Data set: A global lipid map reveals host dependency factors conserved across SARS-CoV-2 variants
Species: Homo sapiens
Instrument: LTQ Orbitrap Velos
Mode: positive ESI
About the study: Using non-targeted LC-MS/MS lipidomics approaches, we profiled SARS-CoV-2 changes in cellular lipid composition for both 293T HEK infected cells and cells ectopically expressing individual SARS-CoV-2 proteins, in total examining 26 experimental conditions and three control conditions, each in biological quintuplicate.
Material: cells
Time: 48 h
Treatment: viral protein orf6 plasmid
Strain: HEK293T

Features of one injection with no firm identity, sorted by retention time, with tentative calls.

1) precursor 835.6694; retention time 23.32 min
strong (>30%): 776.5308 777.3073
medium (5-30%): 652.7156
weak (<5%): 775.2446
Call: The ion is C47H93N2NaO6P+. This scan alone may not settle the call. Some main peaks are unassigned, so the spectrum may be mixed.

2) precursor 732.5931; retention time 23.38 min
strong (>30%): 184.0741 [C5H15NO4P+] 591.5737 [C39H75O3+]
medium (5-30%): 97.1014 [C7H13+] 99.1175 [C7H15+] 265.2536 [C18H33O+] 308.2957 [C20H38NO+] 336.3287 339.2914 [C21H39O3+] 340.2946 341.2971 367.3216 [C23H43O3+] 368.3254 369.3276
weak (<5%): 95.0858 109.1016 113.1329 [C8H17+] 121.1018 127.1483 135.1177 149.1326 293.2852 311.2624 323.2964 365.2657 392.2945 425.3053 509.4033 587.3793
Call: Tentative composition C41H83NO7P+.

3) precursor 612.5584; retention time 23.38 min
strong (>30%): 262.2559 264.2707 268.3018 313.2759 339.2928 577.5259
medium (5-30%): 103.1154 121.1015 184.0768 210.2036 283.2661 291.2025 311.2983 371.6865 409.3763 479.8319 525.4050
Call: The ion is C37H74NO5+. This scan alone may not settle the call.

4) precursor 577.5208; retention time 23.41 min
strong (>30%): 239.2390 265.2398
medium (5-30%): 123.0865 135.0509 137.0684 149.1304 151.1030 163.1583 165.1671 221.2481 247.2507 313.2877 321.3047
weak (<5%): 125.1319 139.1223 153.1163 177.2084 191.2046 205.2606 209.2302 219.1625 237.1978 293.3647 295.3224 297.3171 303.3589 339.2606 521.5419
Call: Tentative composition C37H69O4+. Some main peaks are unassigned, so the spectrum may be mixed.

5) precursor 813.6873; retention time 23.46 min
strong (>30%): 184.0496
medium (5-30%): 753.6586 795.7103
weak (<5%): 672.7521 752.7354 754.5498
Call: Likely the lipid SM 42:2;O2 (C47H93N2O6P, [M+H]+). This scan alone may not settle the call.

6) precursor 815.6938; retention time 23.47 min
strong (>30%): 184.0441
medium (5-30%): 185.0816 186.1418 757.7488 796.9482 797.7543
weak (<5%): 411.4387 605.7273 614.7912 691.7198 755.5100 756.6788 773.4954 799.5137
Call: Tentatively the lipid SM 42:2;O2 (C47H93N2O6P, [M+H]+). The selected precursor is its M+2 isotope peak.

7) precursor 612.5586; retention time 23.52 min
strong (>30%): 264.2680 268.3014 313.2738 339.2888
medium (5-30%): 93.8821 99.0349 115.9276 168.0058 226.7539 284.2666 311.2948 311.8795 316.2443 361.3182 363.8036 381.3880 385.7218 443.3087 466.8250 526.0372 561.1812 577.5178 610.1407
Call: The ion is C37H74NO5+.

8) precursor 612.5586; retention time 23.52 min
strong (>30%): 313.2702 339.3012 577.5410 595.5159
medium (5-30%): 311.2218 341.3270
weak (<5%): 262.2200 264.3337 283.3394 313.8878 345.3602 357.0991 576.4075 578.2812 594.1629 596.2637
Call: Tentative composition C37H74NO5+.

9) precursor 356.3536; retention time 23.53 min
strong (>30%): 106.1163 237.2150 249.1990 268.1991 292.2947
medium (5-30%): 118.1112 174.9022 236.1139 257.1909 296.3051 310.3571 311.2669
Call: Tentative composition C22H46NO2+.

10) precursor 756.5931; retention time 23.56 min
strong (>30%): 365.2789 392.2718
medium (5-30%): 364.2525 420.3107 738.5845 [C43H81NO6P+ (H2O lost)]
weak (<5%): 273.2127 294.3132 337.2993 367.4221 390.2821 393.3206 697.5412 712.5069
Call: Tentative composition C43H83NO7P+. This scan alone may not settle the call.

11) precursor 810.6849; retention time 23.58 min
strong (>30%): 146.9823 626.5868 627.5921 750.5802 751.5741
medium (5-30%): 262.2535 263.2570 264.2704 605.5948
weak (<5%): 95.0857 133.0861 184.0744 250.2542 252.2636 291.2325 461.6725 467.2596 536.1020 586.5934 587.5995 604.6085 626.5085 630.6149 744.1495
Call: Tentative composition C48H92NO8+.

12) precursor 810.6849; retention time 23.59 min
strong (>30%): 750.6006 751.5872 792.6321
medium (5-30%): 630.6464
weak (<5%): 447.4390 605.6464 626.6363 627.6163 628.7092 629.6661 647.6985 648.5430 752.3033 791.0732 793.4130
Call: Tentative composition C48H92NO8+. This scan alone may not settle the call. Some main peaks are unassigned, so the spectrum may be mixed.

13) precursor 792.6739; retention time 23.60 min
strong (>30%): 264.2699 [C18H34N+]
medium (5-30%): 252.2700 [C17H34N+] 265.2732 282.2805 [C18H36NO+]
weak (<5%): 253.2735 264.2290 264.3191 266.2853 283.2839 600.6108 612.6111 614.6265 615.6303 630.6215
Call: Likely the lipid HexCer 42:2;O2 (C48H91NO8, [M+H-H2O]+).

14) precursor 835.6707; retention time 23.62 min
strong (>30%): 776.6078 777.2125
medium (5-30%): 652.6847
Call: Likely the lipid SM 42:2;O2 (C47H93N2O6P, [M+Na]+). This scan alone may not settle the call.

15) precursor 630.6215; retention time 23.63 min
strong (>30%): 264.2820 612.6371
medium (5-30%): 282.2900 600.5859 [C41H76O2+•]
weak (<5%): 252.2702 366.3821 408.4186
Call: Tentatively the lipid Cer 42:2;O2 (C42H81NO3, [M+H-H2O]+). This scan alone may not settle the call.
